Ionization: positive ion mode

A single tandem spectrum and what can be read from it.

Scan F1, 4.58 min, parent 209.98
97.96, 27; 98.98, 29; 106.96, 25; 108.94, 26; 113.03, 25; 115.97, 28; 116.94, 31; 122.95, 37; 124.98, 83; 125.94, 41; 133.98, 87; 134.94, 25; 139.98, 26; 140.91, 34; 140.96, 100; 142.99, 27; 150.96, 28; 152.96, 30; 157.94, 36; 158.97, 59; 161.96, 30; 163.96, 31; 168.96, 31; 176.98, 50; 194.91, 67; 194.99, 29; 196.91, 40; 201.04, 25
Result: Likely inorganic or metal-containing ion.
